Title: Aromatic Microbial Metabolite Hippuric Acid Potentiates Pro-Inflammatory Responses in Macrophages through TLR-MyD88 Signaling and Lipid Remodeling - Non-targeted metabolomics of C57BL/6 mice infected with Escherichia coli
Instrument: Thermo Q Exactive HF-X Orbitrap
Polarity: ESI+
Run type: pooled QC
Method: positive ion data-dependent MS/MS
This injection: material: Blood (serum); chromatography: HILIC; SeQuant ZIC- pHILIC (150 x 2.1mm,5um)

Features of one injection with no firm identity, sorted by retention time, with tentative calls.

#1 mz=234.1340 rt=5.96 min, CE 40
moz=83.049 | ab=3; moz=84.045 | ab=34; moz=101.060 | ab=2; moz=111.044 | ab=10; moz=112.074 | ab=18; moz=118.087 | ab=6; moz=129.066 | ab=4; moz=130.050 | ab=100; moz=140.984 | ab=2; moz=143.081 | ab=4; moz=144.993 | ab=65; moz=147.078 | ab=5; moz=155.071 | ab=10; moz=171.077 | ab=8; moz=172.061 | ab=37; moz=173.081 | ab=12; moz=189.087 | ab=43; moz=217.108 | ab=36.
Best ion formula, uncertain: C10H20NO5+. Estimated probability 0.89. The spectrum may be mixed.
Fragment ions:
217.108 C10H17O5+ (NH3 lost)
173.081 C8H13O4+ (C2H7NO lost)
172.061 C7H10NO4+ (C3H10O lost)
155.071 C8H11O3+ (C2H9NO2 lost)
111.044 C6H7O2+

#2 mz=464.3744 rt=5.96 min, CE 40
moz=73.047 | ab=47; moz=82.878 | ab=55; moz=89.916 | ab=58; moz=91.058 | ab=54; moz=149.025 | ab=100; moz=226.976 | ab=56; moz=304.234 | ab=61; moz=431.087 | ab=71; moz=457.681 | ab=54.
Ion C28H50NO4+, likely [M+NH4]+ of C28H46O4; structure open. Some main peaks are unassigned, so the spectrum may be mixed.

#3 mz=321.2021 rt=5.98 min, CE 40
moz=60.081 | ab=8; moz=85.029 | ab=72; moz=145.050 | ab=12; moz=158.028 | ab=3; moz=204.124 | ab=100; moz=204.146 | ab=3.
Best ion formula, uncertain: C14H29N2O6+. Estimated probability 0.67.
Fragment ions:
204.124 C9H18NO4+
145.050 C6H9O4+
85.029 C4H5O2+
60.081 C3H10N+
